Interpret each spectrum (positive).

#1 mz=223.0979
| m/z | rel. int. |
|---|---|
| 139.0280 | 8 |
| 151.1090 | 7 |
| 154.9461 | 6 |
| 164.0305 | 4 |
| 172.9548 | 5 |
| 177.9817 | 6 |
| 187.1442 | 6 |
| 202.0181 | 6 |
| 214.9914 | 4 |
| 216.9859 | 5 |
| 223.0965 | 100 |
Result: Ion formula probably C12H15O4+. This scan alone may not settle the call. RT = 1.6 min

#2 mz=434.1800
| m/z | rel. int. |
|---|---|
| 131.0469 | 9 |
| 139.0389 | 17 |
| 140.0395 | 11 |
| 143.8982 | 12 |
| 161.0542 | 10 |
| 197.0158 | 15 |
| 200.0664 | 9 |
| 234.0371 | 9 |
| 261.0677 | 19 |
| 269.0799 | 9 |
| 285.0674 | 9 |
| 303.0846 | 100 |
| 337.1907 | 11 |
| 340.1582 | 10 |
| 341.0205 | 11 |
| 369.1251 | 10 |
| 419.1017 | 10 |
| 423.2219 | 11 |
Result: Fragments with one fitting formula: 139.0389 C7H7O3+. RT = 2.2 min

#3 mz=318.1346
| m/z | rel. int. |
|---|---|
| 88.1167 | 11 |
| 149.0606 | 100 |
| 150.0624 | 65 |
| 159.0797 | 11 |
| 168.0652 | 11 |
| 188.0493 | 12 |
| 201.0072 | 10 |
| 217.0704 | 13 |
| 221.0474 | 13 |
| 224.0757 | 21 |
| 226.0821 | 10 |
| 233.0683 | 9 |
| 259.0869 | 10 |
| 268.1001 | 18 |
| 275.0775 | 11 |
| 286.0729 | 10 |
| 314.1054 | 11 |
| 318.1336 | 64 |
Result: Not annotated. RT = 2.8 min

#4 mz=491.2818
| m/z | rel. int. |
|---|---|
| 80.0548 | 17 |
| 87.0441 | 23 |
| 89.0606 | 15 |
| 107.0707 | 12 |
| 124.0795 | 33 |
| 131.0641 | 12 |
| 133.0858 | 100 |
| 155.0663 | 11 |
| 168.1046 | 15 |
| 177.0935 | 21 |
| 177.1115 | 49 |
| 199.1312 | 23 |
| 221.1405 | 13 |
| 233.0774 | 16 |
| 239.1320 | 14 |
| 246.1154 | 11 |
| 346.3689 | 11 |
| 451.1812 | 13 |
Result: Fragments with one fitting formula: 133.0858 C6H13O3+, 107.0707 C4H11O3+, 87.0441 C4H7O2+. Commonly read as 133.0858 (polyethylene glycol unit), though other structures fit. RT = 3.6 min

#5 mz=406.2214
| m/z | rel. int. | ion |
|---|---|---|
| 149.0965 | 12 | C10H13O+ |
| 162.1182 | 9 |  |
| 169.0476 | 11 |  |
| 190.0889 | 13 |  |
| 220.1717 | 11 |  |
| 227.1230 | 8 |  |
| 229.0753 | 15 |  |
| 236.1690 | 12 |  |
| 238.1784 | 46 | C14H24NO2+ |
| 246.1413 | 11 | C19H18+• |
| 269.1444 | 19 |  |
| 300.1226 | 11 |  |
| 318.1353 | 13 |  |
| 356.1809 | 29 |  |
| 374.1965 | 100 | C21H28NO5+ (CH4O lost) |
| 375.1971 | 21 |  |
| 380.1946 | 9 |  |
| 406.2241 | 20 | C22H32NO6+ (precursor) |
Result: Ion formula probably C22H32NO6+. RT = 3.8 min

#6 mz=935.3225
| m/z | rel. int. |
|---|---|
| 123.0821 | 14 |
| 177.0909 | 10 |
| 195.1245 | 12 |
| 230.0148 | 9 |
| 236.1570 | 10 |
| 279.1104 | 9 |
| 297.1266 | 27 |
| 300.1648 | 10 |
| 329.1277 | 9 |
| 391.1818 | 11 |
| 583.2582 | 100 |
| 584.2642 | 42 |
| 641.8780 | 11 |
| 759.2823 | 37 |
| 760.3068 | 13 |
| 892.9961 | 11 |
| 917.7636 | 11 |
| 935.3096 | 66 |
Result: Unknown. RT = 3.8 min

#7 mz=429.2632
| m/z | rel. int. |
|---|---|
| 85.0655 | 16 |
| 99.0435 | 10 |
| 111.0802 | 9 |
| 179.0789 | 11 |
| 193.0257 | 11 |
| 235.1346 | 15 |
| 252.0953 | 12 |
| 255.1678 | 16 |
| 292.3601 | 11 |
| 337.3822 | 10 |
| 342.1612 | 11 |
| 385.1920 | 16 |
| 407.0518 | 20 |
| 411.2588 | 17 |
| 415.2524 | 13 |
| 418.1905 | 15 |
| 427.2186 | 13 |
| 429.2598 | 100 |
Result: Ion formula probably C24H38NaO5+. This ion alone may not settle the call. RT = 4.2 min

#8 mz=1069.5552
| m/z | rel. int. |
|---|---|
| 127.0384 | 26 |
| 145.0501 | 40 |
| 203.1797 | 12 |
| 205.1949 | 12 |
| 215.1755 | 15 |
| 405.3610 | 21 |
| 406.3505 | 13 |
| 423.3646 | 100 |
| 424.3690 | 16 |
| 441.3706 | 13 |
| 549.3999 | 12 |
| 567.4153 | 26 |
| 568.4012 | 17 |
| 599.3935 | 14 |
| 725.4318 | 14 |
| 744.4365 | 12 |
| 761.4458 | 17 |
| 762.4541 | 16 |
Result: Ion formula probably C54H85O21+. RT = 4.9 min

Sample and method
Source: Homo sapiens
Mass spectrometer: maXis
Material: feces
Data set: Danone fermentation study
